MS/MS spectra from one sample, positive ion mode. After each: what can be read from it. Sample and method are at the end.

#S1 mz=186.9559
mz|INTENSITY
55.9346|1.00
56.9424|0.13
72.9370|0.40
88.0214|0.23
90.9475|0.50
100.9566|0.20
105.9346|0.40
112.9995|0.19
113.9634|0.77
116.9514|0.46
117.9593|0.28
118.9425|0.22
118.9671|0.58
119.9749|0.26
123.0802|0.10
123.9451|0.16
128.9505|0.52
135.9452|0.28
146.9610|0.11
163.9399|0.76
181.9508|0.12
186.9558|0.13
Reads as inorganic or metal-containing ion. (p = 0.80). Retention 6.4 min.

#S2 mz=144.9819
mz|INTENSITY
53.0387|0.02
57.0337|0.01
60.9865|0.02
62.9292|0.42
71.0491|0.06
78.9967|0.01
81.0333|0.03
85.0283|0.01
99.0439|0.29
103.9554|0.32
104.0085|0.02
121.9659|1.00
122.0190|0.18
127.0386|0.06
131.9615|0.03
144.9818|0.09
Reads as inorganic or metal-containing ion. This scan alone may not settle the call. (p = 0.78). Retention 6.3 min.

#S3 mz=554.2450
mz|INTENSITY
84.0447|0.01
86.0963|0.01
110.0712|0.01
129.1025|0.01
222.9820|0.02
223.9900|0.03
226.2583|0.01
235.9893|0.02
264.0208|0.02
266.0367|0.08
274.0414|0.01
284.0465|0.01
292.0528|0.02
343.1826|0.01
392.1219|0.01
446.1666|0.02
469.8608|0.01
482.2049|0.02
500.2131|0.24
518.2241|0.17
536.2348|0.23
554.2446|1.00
Mass differences fit H2O to 536.2348, 2 H2O to 518.2241, 3 H2O to 500.2131. Formula: undetermined. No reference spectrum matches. Retention 6.3 min.

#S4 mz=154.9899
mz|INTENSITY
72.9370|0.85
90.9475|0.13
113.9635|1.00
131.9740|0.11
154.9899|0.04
Reads as inorganic or metal-containing ion. (p = 0.80). Retention 6.3 min.

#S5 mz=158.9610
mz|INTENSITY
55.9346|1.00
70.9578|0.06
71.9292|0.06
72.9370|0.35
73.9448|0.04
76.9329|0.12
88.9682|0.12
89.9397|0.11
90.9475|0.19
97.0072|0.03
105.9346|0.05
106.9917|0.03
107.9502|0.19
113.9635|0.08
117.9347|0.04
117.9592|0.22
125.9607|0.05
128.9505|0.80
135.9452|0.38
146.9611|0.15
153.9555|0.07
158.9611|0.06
Reads as inorganic or metal-containing ion. (p = 0.80). Retention 6.3 min.

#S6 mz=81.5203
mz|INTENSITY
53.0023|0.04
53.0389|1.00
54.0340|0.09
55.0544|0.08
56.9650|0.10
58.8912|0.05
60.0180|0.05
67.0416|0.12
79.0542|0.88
Formula: undetermined. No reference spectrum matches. Retention 6.3 min.

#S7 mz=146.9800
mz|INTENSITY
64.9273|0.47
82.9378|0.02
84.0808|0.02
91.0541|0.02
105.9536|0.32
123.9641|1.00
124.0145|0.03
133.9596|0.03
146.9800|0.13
Reads as inorganic or metal-containing ion. (p = 0.80). Retention 6.4 min.

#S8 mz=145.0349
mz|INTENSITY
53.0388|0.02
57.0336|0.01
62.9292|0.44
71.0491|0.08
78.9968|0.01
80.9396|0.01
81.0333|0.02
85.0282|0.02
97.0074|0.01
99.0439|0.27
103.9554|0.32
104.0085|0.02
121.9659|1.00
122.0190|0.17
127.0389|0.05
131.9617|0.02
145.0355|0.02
By mass alone: 99.0439 C5H7O2+, 71.0491 C4H7O+. Formula: undetermined. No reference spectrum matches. Retention 6.3 min.

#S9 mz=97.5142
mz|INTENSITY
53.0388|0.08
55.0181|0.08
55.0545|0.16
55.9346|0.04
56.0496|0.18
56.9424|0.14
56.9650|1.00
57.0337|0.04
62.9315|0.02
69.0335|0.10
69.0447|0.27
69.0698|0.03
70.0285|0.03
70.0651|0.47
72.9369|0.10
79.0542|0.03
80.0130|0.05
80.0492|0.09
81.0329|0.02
Formula: undetermined. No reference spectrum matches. Retention 6.3 min.

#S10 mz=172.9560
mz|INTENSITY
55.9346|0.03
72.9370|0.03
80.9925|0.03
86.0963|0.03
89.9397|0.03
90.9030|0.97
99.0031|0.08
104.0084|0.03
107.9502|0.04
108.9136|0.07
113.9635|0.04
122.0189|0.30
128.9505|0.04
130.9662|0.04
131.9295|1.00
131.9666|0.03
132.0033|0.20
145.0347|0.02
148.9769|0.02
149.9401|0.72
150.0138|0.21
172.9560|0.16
Reads as inorganic or metal-containing ion. (p = 0.80). Retention 6.3 min.

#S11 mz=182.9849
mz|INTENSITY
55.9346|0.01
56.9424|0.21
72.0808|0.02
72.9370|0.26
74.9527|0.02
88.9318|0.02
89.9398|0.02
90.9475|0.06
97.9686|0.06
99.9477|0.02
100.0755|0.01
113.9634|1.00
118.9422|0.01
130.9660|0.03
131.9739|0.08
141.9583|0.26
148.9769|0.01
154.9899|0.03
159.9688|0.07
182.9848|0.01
Reads as inorganic or metal-containing ion. (p = 0.80). Retention 6.3 min.

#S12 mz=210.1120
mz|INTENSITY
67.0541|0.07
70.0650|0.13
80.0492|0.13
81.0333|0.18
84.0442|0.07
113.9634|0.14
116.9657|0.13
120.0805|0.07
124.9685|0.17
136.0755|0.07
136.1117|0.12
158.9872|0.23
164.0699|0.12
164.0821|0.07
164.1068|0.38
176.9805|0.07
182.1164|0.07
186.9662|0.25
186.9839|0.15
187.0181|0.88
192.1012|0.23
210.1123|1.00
Tentative composition C11H16NO3+. Retention 6.3 min.

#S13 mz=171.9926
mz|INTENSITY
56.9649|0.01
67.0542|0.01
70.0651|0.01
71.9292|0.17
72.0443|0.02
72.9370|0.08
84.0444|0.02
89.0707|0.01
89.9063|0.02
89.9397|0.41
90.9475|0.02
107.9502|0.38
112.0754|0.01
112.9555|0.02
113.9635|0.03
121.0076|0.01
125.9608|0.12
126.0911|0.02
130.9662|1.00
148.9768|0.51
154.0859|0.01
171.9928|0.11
Reads as inorganic or metal-containing ion. (p = 0.80). Retention 6.3 min.

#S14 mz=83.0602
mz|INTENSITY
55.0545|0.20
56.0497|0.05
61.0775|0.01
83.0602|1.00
Likely formula C4H6N2 ([M+H]+, ion C4H7N2+). Retention 6.3 min.

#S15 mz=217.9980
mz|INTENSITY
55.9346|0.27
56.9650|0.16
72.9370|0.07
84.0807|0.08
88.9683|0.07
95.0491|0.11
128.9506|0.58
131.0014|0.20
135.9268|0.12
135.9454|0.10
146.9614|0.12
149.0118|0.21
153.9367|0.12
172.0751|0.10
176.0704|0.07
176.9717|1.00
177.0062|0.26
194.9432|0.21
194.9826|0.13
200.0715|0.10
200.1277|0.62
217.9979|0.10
Reads as iron adduct ion (FeC5H10N2O4+). (p = 0.93). Retention 6.3 min.

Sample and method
Organism: Mus musculus
Mass spectrometer: Q Exactive
Stomach position: right
Material: stomach tissue
Method: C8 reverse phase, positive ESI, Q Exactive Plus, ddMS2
Time: 12 days
Health: uninfected
Dataset: Mice GIMap Stomach Positive
Accession: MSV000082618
